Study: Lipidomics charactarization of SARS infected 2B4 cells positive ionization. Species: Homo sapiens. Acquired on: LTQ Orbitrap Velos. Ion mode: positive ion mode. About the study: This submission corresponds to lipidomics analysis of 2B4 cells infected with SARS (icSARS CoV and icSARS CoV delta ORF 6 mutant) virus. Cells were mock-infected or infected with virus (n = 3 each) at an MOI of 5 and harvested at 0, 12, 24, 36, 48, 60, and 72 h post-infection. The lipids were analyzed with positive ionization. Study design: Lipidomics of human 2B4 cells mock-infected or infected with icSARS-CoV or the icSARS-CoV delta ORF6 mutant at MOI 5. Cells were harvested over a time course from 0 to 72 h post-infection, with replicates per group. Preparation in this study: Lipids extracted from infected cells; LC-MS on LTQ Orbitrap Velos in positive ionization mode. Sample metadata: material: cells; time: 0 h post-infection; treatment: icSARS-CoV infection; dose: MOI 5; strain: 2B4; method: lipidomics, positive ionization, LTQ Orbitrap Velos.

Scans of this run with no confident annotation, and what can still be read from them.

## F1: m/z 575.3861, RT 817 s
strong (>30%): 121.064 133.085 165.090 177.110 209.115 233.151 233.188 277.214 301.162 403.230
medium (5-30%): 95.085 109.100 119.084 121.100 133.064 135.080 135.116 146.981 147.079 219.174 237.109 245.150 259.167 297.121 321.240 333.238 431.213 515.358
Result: Low-mass fragments fit 135.116 C10H15+, 135.080 C9H11O+, 121.100 C9H13+, 119.084 C9H11+, 109.100 C8H13+, 95.085 C7H11+. Formula candidates: C29H55N2O9+ (score 0.26, explains 97%). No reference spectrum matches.

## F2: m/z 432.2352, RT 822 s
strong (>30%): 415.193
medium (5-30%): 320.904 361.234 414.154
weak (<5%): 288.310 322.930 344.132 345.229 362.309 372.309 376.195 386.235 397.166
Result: Ion formula probably C24H34NO6+. This scan alone may not settle the call. Some main peaks are unassigned, so the spectrum may be mixed.

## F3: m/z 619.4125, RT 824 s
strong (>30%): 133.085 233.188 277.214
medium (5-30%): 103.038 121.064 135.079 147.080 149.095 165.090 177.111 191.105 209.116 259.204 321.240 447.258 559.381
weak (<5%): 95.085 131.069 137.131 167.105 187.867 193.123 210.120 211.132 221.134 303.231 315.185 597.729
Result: Low-mass fragments fit 103.038 C4H7O3+. Formula candidates: C31H59N2O10+ (score 0.21, explains 95%). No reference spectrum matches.

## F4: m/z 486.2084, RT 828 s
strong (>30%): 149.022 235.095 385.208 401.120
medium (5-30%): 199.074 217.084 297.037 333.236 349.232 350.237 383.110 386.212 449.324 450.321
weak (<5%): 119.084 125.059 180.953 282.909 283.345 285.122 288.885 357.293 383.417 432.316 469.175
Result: Ion formula probably C26H32NO8+. This scan alone may not settle the call. Confidence 0.79.
Fragment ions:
  m/z 401.120 C21H21O8+ (C5H11N lost)
  m/z 383.110 C21H19O7+
  m/z 297.037 C16H9O6+
  m/z 235.095 C13H15O4+
  m/z 217.084 C13H13O3+
  m/z 199.074 C13H11O2+
  m/z 149.022 C8H5O3+
  m/z 125.059 C7H9O2+

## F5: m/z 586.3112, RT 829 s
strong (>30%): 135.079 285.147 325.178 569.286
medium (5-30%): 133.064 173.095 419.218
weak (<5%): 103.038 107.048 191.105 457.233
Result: Tentatively CC(C)(c1ccc(O)cc1)c1ccc(OCC(O)COc2ccc(C(C)(C)c3ccc(OCC4CO4)cc3)cc2)cc1 or a related isomer (C36H40O6, [M+NH4]+). Confidence 0.50.
Fragment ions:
  m/z 569.286 C36H41O6+ (NH3 lost)
  m/z 419.218 C27H31O4+
  m/z 325.178 C21H25O3+
  m/z 285.147 C18H21O3+
  m/z 191.105 C12H15O2+
  m/z 173.095 C12H13O+
  m/z 135.079 C9H11O+
  m/z 133.064 C9H9O+
Structure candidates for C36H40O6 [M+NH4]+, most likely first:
  CC(C)(c1ccc(O)cc1)c1ccc(OCC(O)COc2ccc(C(C)(C)c3ccc(OCC4CO4)cc3)cc2)cc1 (22%)
  CC1(C)c2ccc(cc2)OCC(O)COc2ccc(cc2)C(C)(C)c2ccc(cc2)OCC(O)COc2ccc1cc2 (22%)
  none of these (56%)

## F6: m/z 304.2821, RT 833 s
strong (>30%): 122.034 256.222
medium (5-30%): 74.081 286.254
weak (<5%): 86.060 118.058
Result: Ion formula probably C17H38NO3+. This scan alone may not settle the call. Some main peaks are unassigned, so the spectrum may be mixed.

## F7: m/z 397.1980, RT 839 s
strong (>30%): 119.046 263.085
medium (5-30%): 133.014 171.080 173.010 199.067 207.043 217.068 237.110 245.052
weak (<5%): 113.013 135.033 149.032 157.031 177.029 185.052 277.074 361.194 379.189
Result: Composition C24H29O5+; not identified further. This scan alone may not settle the call. Some main peaks are unassigned, so the spectrum may be mixed.

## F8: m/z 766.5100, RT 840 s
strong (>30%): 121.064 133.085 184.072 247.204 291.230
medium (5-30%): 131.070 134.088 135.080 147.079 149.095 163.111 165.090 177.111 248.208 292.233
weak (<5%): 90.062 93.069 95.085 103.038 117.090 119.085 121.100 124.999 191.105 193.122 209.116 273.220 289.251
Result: Low-mass fragments fit 135.080 C9H11O+, 131.070 C6H11O3+. Formula: undetermined. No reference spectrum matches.

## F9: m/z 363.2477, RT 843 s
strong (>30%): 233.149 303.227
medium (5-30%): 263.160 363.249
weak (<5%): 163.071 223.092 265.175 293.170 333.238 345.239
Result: Losses from the precursor: C2H4O2 to 303.227. Formula candidates: C17H35N2O6+ (score 0.32, explains 79%); C20H36NaO4+ (score 0.16, explains 97%). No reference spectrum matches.

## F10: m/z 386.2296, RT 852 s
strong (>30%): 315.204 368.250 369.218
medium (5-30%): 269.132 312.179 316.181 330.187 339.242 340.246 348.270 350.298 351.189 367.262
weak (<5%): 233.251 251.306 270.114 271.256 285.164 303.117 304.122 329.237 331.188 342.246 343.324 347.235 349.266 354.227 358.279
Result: Ion formula probably C23H32NO4+. This scan alone may not settle the call. Some main peaks are unassigned, so the spectrum may be mixed.

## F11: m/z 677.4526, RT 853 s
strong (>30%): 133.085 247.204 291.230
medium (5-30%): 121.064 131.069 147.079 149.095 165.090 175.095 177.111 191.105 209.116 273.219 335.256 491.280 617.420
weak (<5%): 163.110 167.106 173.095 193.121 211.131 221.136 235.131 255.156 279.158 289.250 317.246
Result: Formula candidates: C34H65N2O11+ (score 0.09, explains 100%). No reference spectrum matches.

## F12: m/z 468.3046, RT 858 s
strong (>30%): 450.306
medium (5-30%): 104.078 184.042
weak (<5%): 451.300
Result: Composition C22H47NO7P+; not identified further. This scan alone may not settle the call. Some main peaks are unassigned, so the spectrum may be mixed.

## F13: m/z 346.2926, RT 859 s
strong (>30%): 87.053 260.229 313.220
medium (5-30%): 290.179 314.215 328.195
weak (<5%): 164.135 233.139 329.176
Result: Ion formula probably C19H40NO4+. This scan alone may not settle the call. Some main peaks are unassigned, so the spectrum may be mixed.

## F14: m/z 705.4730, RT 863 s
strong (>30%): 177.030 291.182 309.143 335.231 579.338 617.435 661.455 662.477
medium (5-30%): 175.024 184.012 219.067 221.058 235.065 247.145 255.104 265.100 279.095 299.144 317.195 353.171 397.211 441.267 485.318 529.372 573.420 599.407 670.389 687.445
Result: Ion formula probably C37H69O12+. This scan alone may not settle the call.

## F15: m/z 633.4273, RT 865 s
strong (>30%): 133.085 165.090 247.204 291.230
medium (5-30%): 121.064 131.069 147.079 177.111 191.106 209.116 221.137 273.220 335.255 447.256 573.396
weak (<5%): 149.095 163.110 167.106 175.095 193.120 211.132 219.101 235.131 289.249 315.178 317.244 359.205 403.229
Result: Ion formula probably C32H61N2O10+. Confidence 0.57.
Fragment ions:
  m/z 573.396 C31H57O9+ (CH4N2O lost)
  m/z 447.256 C22H39O9+
  m/z 403.229 C20H35O8+
  m/z 335.255 C21H35O3+
  m/z 291.230 C19H31O2+
  m/z 273.220 C19H29O+
  m/z 247.204 C17H27O+
  m/z 221.137 C10H21O5+
  m/z 209.116 C12H17O3+
  m/z 191.106 C12H15O2+
  m/z 177.111 C8H17O4+
  m/z 175.095 C8H15O4+
  m/z 167.106 C10H15O2+
  m/z 165.090 C10H13O2+
  m/z 147.079 C10H11O+
  m/z 133.085 C6H13O3+
  m/z 131.069 C6H11O3+
  m/z 121.064 C8H9O+
Structure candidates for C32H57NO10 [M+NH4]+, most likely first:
  CCCCCCCCCc1ccc(OCCOCCOCCOCCOCCOCCOCCOCCOC(N)=O)cc1 (in silico) (18%)
  none of these (82%)
